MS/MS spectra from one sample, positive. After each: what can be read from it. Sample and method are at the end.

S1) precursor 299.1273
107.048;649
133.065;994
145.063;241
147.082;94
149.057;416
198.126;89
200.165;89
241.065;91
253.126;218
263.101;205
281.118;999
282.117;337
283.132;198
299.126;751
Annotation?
Tentatively Enterolactone, O=C1OCC(Cc2cccc(O)c2)C1Cc1cccc(O)c1 (C18H18O4, [M+H]+). Elutes at 3.6 min.

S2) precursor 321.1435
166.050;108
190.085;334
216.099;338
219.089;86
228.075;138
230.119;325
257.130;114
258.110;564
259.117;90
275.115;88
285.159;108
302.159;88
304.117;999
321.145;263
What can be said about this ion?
Best ion formula, uncertain: C16H21N2O5+. Estimated probability 0.76. Elutes at 3.6 min.
Peaks:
  190.085 C11H12NO2+
  258.110 C15H16NO3+ (loss of CH5NO2)
  304.117 C16H18NO5+ (loss of NH3)
  321.145 C16H21N2O5+ (precursor)

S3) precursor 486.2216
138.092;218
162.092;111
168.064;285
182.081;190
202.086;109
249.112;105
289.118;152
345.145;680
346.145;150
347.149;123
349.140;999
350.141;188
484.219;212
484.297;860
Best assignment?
Small ions: 138.092 C8H12NO+. No confident formula. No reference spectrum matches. Elutes at 3.7 min.

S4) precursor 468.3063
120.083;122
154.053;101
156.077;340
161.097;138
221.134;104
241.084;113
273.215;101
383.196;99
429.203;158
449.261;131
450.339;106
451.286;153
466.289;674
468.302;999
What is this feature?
No confident formula. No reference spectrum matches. Elutes at 3.8 min.

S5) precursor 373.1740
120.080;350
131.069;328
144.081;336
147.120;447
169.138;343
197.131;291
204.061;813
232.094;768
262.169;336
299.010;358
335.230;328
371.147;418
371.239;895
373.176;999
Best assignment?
Small ions: 144.081 C10H10N+, 120.080 C8H10N+. Commonly read as 120.080 (phenylalanine immonium), though other structures fit. No confident formula. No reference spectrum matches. Elutes at 3.8 min.

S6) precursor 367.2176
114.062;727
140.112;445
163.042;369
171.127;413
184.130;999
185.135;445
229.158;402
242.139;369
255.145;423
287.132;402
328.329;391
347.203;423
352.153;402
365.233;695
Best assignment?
No confident formula. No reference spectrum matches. Elutes at 3.8 min.

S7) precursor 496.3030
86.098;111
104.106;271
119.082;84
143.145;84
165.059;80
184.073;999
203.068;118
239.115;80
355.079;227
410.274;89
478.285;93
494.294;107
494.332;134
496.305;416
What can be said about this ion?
Tentatively the lipid PC 15:0 (C23H46NO8P, [M+H]+). Estimated probability 0.58. Elutes at 3.8 min.
Peaks:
  104.106 C5H14NO+
  184.073 C5H15NO4P+
  203.068 C5H16O6P+
  496.305 C23H47NO8P+ (precursor)

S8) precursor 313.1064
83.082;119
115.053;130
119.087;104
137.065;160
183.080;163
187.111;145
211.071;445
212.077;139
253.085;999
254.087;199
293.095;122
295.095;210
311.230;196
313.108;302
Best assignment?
The ion is C18H17O5+. Elutes at 4.0 min.

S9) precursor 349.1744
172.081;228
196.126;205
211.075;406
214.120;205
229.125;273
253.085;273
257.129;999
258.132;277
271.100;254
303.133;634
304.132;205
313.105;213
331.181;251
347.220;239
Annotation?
Neutral losses: C2H6O to 303.133. No confident formula. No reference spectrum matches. Elutes at 4.0 min.

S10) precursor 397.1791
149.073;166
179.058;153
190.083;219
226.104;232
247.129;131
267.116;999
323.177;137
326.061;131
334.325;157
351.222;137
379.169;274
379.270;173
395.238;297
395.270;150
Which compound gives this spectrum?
Neutral losses: H2O to 379.169. Formula candidates: C19H29N2O5S+, score 0.16. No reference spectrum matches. Elutes at 4.0 min.

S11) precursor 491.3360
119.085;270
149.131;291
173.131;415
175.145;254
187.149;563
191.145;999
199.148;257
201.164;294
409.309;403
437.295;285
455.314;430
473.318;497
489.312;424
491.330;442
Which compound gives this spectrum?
The ion is C29H47O6+. Elutes at 4.2 min.

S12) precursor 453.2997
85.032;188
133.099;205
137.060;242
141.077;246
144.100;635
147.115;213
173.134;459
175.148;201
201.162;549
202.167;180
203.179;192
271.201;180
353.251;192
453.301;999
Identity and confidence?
Best ion formula, uncertain: C29H41O4+. Elutes at 4.2 min.

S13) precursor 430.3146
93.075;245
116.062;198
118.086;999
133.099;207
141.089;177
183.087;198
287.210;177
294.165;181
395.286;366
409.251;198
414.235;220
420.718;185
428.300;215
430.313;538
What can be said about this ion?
Small ions: 118.086 C5H12NO2+. No confident formula. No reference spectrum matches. Elutes at 4.4 min.

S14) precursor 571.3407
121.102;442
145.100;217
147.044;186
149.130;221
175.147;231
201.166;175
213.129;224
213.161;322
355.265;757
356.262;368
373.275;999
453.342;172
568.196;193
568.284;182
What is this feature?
Small ions: 145.100 C11H13+. No confident formula. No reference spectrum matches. Elutes at 4.4 min.

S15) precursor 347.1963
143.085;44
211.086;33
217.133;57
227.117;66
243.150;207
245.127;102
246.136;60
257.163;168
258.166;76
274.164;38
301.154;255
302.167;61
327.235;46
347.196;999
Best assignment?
Best ion formula, uncertain: C19H27N2O4+. Estimated probability 0.57. Elutes at 4.5 min.
Peaks:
  143.085 C11H11+
  217.133 C13H17N2O+
  227.117 C14H15N2O+
  245.127 C14H17N2O2+
  246.136 C14H18N2O2+•
  257.163 C16H21N2O+ (loss of C3H6O3)
  301.154 C17H21N2O3+ (loss of C2H6O)
  347.196 C19H27N2O4+ (precursor)

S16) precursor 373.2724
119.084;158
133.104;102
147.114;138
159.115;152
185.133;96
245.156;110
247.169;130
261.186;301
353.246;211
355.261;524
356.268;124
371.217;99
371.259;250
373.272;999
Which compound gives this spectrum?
The ion is C24H37O3+. Elutes at 4.5 min.

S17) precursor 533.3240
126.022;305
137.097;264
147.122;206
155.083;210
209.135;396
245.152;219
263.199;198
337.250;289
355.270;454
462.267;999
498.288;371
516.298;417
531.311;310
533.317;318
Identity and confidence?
C26H49N2O7S+; most likely C26H45NO7S as [M+NH4]+. No structure assigned. Class: Steroids and steroid derivatives. Estimated probability 0.74. Elutes at 4.6 min.
Chance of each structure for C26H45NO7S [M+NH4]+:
  CC(CCC(=O)NCCS(=O)(=O)O)C1CCC2C3(O)CCC4CC(O)CCC4(C)C3CC(O)C12C 0.14
  Taurocholic acid, CC(CCC(=O)NCCS(=O)(=O)O)C1CCC2C3C(O)CC4CC(O)CCC4(C)C3CC(O)C12C 0.08
  CC(CCC(=O)NCCS(=O)(=O)O)C1CCC2C3CC(O)C4CC(O)CCC4(C)C3CC(O)C12C 0.07
  taurohyocholic acid, CC(CCC(=O)NCCS(=O)(=O)O)C1CCC2C3C(O)C(O)C4CC(O)CCC4(C)C3CCC12C 0.04
  not listed 0.67
Peaks:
  126.022 C2H8NO3S+
  209.135 C13H21S+
  245.152 C16H21O2+
  263.199 C17H27O2+
  337.250 C16H37N2O3S+
  462.267 C26H40NO4S+ (loss of H9NO3)
  498.288 C26H44NO6S+ (loss of H2O + NH3)
  516.298 C26H46NO7S+ (loss of NH3)
  533.317 C26H49N2O7S+ (precursor)

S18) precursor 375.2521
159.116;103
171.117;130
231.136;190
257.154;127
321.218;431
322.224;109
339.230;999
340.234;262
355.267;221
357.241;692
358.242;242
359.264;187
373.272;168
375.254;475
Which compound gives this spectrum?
Best ion formula, uncertain: C23H35O4+. This ion alone may not settle the call. Estimated probability 0.80. Elutes at 4.6 min.
Peaks:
  159.116 C12H15+
  171.117 C13H15+
  231.136 C15H19O2+
  339.230 C23H31O2+ (loss of 2 H2O)
  357.241 C23H33O3+ (loss of H2O)
  375.254 C23H35O4+ (precursor)

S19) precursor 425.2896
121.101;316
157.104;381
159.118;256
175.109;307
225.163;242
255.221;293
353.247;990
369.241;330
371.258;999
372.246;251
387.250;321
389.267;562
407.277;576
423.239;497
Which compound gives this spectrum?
Neutral losses: H2O to 407.277, 2 H2O to 389.267, 3 H2O to 371.258. Small ions: 121.101 C9H13+. No confident formula. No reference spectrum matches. Elutes at 4.6 min.

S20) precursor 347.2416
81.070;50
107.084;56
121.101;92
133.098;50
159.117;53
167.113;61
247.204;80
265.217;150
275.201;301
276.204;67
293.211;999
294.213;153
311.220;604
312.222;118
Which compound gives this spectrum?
C18H35O6+; most likely C18H34O6 as [M+H]+. No structure assigned. This scan alone may not settle the call. Estimated probability 0.77. Elutes at 4.6 min.
Chance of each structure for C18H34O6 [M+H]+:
  Phloionic acid, O=C(O)CCCCCCCC(O)C(O)CCCCCCCC(=O)O 0.28
  CCCCCC(O)C(O)C1OC1C(O)CCCCCCCC(=O)O 0.03
  not listed 0.69
Peaks:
  81.070 C6H9+
  121.101 C9H13+
  247.204 C17H27O+
  293.211 C18H29O3+ (loss of 3 H2O)
  311.220 C18H31O4+ (loss of 2 H2O)

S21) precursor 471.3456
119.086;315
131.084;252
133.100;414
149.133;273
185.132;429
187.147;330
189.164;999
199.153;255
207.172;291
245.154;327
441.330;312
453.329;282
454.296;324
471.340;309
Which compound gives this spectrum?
The ion is C30H47O4+. Elutes at 4.7 min.

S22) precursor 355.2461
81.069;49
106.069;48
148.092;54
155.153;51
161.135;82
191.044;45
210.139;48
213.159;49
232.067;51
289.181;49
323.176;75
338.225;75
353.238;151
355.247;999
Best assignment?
Small ions: 81.069 C6H9+. No confident formula. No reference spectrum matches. Elutes at 4.7 min.

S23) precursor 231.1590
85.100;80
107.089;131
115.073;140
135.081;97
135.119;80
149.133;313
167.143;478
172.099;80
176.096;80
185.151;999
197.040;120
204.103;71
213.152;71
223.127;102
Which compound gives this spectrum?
C12H23O4+; most likely C12H22O4 as [M+H]+. No structure assigned. Elutes at 4.8 min.

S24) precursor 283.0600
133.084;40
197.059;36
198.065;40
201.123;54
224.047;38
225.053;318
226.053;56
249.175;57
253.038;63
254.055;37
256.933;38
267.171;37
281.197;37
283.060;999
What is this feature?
The ion is C16H11O5+. Elutes at 4.8 min.

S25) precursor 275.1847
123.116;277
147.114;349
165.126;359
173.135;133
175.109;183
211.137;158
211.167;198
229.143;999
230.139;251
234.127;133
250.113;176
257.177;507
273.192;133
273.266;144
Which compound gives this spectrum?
The ion is C14H27O5+. Some main peaks are unassigned, so the spectrum may be mixed. Elutes at 4.9 min.

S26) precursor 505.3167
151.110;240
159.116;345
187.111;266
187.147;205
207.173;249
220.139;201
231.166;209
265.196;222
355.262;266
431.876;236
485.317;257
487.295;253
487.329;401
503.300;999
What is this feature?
Small ions: 159.116 C12H15+. No confident formula. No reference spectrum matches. Elutes at 4.9 min.

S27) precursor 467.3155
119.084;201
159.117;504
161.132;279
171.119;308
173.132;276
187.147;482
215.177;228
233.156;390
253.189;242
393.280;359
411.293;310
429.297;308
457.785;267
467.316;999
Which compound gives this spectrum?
Best ion formula, uncertain: C30H43O4+. Elutes at 5.0 min.

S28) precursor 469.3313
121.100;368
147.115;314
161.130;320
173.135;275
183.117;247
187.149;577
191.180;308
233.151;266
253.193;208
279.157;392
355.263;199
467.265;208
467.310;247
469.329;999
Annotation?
Best ion formula, uncertain: C30H45O4+. Elutes at 5.0 min.

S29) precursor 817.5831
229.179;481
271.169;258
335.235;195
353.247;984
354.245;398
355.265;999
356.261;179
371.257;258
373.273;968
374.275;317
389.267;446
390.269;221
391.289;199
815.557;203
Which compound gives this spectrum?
The ion is C48H81O10+. Estimated probability 1.00. Elutes at 5.1 min.
Chance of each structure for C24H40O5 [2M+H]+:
  Muricholic acid, CC(CCC(=O)O)C1CCC2C3C(O)C(O)C4CC(O)CCC4(C)C3CCC12C 0.30
  CC(CCC(=O)O)C1CCC2C3C(O)CC4CC(O)CCC4(C)C3C(O)CC12C 0.07
  not listed 0.63
Peaks:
  229.179 C13H25O3+
  271.169 C18H23O2+
  335.235 C24H31O+
  353.247 C24H33O2+
  371.257 C24H35O3+
  373.273 C24H37O3+
  389.267 C24H37O4+

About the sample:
Organism or sample type: Mus musculus
Mass spectrometer: Bruker impact HD (Q-TOF)
Preparation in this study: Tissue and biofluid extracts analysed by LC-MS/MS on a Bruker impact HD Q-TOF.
Time: embryonic day 17.5
Title: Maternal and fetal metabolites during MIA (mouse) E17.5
Keywords: Microbiome, pregnancy, fetomaternal
